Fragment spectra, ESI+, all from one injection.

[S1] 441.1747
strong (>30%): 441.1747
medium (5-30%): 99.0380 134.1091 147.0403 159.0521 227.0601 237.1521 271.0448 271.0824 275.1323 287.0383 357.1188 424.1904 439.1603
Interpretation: Ion formula probably C19H30NaO10+. This scan alone may not settle the call. Eluted at 157 s.

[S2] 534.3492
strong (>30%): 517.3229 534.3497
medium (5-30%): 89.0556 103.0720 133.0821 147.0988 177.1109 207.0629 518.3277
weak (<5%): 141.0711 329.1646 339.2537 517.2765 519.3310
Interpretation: Ion C23H52NO12+, likely [M+NH4]+ of C23H48O12; structure open. Eluted at 160 s.

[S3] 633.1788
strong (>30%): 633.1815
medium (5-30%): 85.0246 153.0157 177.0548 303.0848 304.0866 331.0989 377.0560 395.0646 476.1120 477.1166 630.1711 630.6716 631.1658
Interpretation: Likely COc1cc(C2CC(=O)c3c(O)cc(OC4OC(CO)C(O)C(O)C4OC4OC(C)C(O)C(O)C4O)cc3O2)ccc1O or a close isomer (C28H34O15, [M+Na]+). Confidence 0.79. Eluted at 165 s.
Ranked candidates for C28H34O15 [M+Na]+: Hesperidin, COc1ccc(C2CC(=O)c3c(O)cc(OC4OC(COC5OC(C)C(O)C(O)C5O)C(O)C(O)C4O)cc3O2)cc1O (0.30); Neohesperidin, COc1ccc(C2CC(=O)c3c(O)cc(OC4OC(CO)C(O)C(O)C4OC4OC(C)C(O)C(O)C4O)cc3O2)cc1O (0.09); Clematin, COc1cc(C2CC(=O)c3c(O)cc(OC4OC(COC5OC(C)C(O)C(O)C5O)C(O)C(O)C4O)cc3O2)ccc1O (0.07); COc1cc(C2CC(=O)c3c(O)cc(OC4OC(CO)C(O)C(O)C4OC4OC(C)C(O)C(O)C4O)cc3O2)ccc1O (0.05); COc1ccc(C=CC(=O)c2c(O)cc(OC3OC(CO)C(O)C(O)C3OC3OC(C)C(O)C(O)C3O)cc2O)cc1O (0.04); none of these (0.45)
Peak assignments: m/z 85.0246 C2H6NaO2+; m/z 153.0157 C5H6NaO4+; m/z 177.0548 C10H9O3+; m/z 633.1815 precursor

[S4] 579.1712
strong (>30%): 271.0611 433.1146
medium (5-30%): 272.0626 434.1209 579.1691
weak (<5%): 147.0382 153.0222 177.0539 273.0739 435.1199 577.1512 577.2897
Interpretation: [M+H]+ of C27H30O14; a weak lead is Isorhoifolin, CC1OC(OCC2OC(Oc3cc(O)c4c(=O)cc(-c5ccc(O)cc5)oc4c3)C(O)C(O)C2O)C(O)C(O)C1O or something close to it. Confidence 0.67. Eluted at 161 s.
Ranked candidates for C27H30O14 [M+H]+: Isorhoifolin, CC1OC(OCC2OC(Oc3cc(O)c4c(=O)cc(-c5ccc(O)cc5)oc4c3)C(O)C(O)C2O)C(O)C(O)C1O (0.67); none of these (0.33)
Peak assignments: m/z 177.0539 C10H9O3+; m/z 271.0611 C15H11O5+; m/z 433.1146 C21H21O10+; m/z 579.1691 precursor

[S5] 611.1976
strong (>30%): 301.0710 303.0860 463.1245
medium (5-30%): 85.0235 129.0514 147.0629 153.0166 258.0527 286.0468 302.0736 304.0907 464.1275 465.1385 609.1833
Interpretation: Likely Hesperidin, COc1ccc(C2CC(=O)c3c(O)cc(OC4OC(COC5OC(C)C(O)C(O)C5O)C(O)C(O)C4O)cc3O2)cc1O or a close isomer (C28H34O15, [M+H]+). Confidence 0.82. Eluted at 168 s.
Ranked candidates for C28H34O15 [M+H]+: Hesperidin, COc1ccc(C2CC(=O)c3c(O)cc(OC4OC(COC5OC(C)C(O)C(O)C5O)C(O)C(O)C4O)cc3O2)cc1O (0.35); Neohesperidin, COc1ccc(C2CC(=O)c3c(O)cc(OC4OC(CO)C(O)C(O)C4OC4OC(C)C(O)C(O)C4O)cc3O2)cc1O (0.04); Clematin, COc1cc(C2CC(=O)c3c(O)cc(OC4OC(COC5OC(C)C(O)C(O)C5O)C(O)C(O)C4O)cc3O2)ccc1O (0.04); COc1ccc(C=CC(=O)c2c(O)cc(OC3OC(CO)C(O)C(O)C3OC3OC(C)C(O)C(O)C3O)cc2O)cc1O (0.04); none of these (0.53)
Peak assignments: m/z 153.0166 C7H5O4+; m/z 301.0710 C16H13O6+; m/z 303.0860 C16H15O6+; m/z 463.1245 C22H23O11+; m/z 465.1385 C22H25O11+

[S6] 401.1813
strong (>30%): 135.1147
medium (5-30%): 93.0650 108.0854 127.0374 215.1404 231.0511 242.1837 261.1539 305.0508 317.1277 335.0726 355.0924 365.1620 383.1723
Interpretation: The ion is C19H29O9+. This scan alone may not settle the call. Much of the strong signal is not assigned to this ion. Eluted at 162 s.

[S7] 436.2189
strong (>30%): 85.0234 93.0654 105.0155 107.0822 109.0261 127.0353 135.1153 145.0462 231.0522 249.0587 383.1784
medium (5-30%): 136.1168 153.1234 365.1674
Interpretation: The ion is C19H34NO10+. Much of the strong signal is not assigned to this ion. Eluted at 155 s.

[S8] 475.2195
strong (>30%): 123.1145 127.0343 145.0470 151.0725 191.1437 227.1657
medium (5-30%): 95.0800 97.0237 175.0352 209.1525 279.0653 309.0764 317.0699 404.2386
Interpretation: Ion formula probably C22H35O11+. This scan alone may not settle the call. Much of the strong signal is not assigned to this ion. Eluted at 163 s.

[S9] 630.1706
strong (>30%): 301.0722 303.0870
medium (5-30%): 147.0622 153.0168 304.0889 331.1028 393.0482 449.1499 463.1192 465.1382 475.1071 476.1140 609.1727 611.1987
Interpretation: Candidate ion formulas, none certain: C26H32NO17+, score 0.10. Eluted at 168 s.

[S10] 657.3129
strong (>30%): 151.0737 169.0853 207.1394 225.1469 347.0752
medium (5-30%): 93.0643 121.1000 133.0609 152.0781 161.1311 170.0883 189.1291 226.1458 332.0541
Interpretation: Ion formula probably C32H49O14+. Confidence 0.62. Eluted at 159 s.
Peak assignments: m/z 121.1000 C9H13+; m/z 151.0737 C9H11O2+; m/z 161.1311 C12H17+; m/z 169.0853 C9H13O3+; m/z 225.1469 C13H21O3+; m/z 347.0752 C17H15O8+

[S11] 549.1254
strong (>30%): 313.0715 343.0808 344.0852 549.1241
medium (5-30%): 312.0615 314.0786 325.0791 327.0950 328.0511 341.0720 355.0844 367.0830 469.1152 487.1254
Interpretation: Ion formula probably C25H25O14+. Confidence 0.61. Eluted at 164 s.
Peak assignments: m/z 313.0715 C17H13O6+; m/z 341.0720 C11H17O12+; m/z 343.0808 C18H15O7+; m/z 469.1152 C24H21O10+ (CH4O4 lost); m/z 487.1254 C24H23O11+ (CH2O3 lost); m/z 549.1241 precursor

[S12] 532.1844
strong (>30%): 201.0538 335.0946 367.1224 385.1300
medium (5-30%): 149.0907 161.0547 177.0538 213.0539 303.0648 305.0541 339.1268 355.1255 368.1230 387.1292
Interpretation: Ion formula probably C26H30NO11+. This scan alone may not settle the call. Confidence 0.81. Eluted at 171 s.
Peak assignments: m/z 177.0538 C10H9O3+; m/z 201.0538 C12H9O3+; m/z 213.0539 C13H9O3+; m/z 335.0946 C13H19O10+; m/z 339.1268 C13H23O10+; m/z 367.1224 C14H23O11+; m/z 387.1292 C17H23O10+

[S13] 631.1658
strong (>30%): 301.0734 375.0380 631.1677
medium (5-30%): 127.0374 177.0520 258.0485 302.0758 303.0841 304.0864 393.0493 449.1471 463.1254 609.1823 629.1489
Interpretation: [M+Na]+ of C28H32O15; a weak lead is Diosmin, COc1ccc(-c2cc(=O)c3c(O)cc(OC4OC(COC5OC(C)C(O)C(O)C5O)C(O)C(O)C4O)cc3o2)cc1O or something close to it. This scan alone may not settle the call. Confidence 0.51. Eluted at 169 s.
Ranked candidates for C28H32O15 [M+Na]+: Diosmin, COc1ccc(-c2cc(=O)c3c(O)cc(OC4OC(COC5OC(C)C(O)C(O)C5O)C(O)C(O)C4O)cc3o2)cc1O (0.05); 4',5,7-trihydroxy-3-methoxyflavone-7-O-rutinoside, COc1c(-c2ccc(O)cc2)oc2cc(OC3OC(COC4OC(C)C(O)C(O)C4O)C(O)C(O)C3O)cc(O)c2c1=O (0.04); COc1ccc(-c2cc(=O)c3c(O)cc(OC4OC(COC5OC(C)C(O)C(O)C5O)C(O)C(O)C4O)c(O)c3o2)cc1 (0.03); COc1ccc(-c2cc(=O)c3c(O)cc(OC4OCC(O)(COC5OC(C)C(O)C(O)C5O)C(O)C4O)cc3o2)cc1O (0.03); none of these (0.85)
Peak assignments: m/z 177.0520 C8H10NaO3+; m/z 301.0734 C9H17O11+; m/z 463.1254 C22H23O11+; m/z 631.1677 precursor

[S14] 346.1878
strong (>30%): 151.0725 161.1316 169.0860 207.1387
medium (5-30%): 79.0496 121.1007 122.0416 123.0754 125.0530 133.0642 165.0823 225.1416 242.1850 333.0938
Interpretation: Ion formula probably C16H28NO7+. This scan alone may not settle the call. Much of the strong signal is not assigned to this ion. Eluted at 157 s.

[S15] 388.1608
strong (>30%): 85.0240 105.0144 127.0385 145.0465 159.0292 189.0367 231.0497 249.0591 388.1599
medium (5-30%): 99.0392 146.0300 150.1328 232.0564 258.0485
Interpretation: Ion C17H26NO9+, likely [M+NH4]+ of C17H22O9; structure open. This scan alone may not settle the call. Confidence 0.92. Eluted at 155 s.
Ranked candidates for C17H22O9 [M+NH4]+: O=C(O)CC(=O)OCC1OC(OCCc2ccccc2)C(O)C(O)C1O (in silico) (0.17); none of these (0.83)
Peak assignments: m/z 127.0385 C6H7O3+; m/z 159.0292 C6H7O5+; m/z 231.0497 C9H11O7+; m/z 249.0591 C9H13O8+; m/z 388.1599 precursor

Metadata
Organism or sample type: Citrus sinensis
Mass spectrometer: maXis 4G
Run details: extract: ethanol (100%); material: leaf
Study: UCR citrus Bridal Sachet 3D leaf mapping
